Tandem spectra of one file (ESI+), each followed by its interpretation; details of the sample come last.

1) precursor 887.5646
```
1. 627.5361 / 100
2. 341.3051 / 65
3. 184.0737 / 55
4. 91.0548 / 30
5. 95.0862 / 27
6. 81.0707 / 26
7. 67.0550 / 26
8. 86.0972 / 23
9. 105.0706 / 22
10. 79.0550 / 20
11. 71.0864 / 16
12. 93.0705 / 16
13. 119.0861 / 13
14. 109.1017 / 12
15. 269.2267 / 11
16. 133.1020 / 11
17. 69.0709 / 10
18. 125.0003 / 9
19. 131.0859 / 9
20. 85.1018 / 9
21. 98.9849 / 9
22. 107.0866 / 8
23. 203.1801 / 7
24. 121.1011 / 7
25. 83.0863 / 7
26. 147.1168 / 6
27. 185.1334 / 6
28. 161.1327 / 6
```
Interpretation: Low-mass fragments fit 133.1020 C10H13+, 131.0859 C10H11+, 119.0861 C9H11+, 109.1017 C8H13+, 107.0866 C8H11+, 105.0706 C8H9+, 95.0862 C7H11+, 93.0705 C7H9+, 91.0548 C7H7+, 86.0972 C5H12N+, 85.1018 C6H13+, 83.0863 C6H11+, 81.0707 C6H9+, 79.0550 C6H7+, 71.0864 C5H11+, 69.0709 C5H9+, 67.0550 C5H7+. Formula: undetermined. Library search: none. Eluted at 3.3 min.

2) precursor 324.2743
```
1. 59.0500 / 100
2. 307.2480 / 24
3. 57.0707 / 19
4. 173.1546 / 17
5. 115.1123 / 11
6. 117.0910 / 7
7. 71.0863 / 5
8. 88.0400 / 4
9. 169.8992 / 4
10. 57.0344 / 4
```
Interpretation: Ion C16H38NO5+, likely [M+NH4]+ of C16H34O5; structure open. Estimated probability 0.97. Eluted at 2.8 min.
Peak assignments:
- 173.1546: C10H21O2+
- 117.0910: C6H13O2+
- 115.1123: C7H15O+
- 71.0863: C5H11+
- 59.0500: C3H7O+
- 57.0707: C4H9+
- 57.0344: C3H5O+
Candidates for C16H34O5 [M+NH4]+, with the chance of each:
- CCCCOCC(C)OCC(C)OCC(C)OCC(C)O (0.30)
- 3-[3-[3-(3-butoxypropoxy)propoxy]propoxy]propan-1-ol, CCCCOCCCOCCCOCCCOCCCO (0.21)
- 2-[2-[2-(2-butoxypropoxy)propoxy]propoxy]propan-1-ol, CCCCOC(C)COC(C)COC(C)COC(C)CO (0.07)
- other (0.42)

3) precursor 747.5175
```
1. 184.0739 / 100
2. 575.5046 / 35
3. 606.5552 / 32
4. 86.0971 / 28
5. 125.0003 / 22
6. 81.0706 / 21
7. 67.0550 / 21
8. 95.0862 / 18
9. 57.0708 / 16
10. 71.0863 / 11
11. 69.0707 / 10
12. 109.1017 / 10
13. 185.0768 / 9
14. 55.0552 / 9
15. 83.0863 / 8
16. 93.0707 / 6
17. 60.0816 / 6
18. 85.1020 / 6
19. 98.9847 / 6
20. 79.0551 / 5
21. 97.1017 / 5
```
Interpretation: Low-mass fragments fit 109.1017 C8H13+, 95.0862 C7H11+, 93.0707 C7H9+, 86.0971 C5H12N+, 85.1020 C6H13+, 83.0863 C6H11+, 81.0706 C6H9+, 79.0551 C6H7+, 71.0863 C5H11+, 69.0707 C5H9+, 67.0550 C5H7+, 60.0816 C3H10N+, 57.0708 C4H9+, 55.0552 C4H7+. Formula: undetermined. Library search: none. Eluted at 3.3 min.

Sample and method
Instrument: Q Exactive Plus
Study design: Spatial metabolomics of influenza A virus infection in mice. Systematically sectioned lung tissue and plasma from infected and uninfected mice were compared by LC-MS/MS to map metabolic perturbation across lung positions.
Run type: blank
Method: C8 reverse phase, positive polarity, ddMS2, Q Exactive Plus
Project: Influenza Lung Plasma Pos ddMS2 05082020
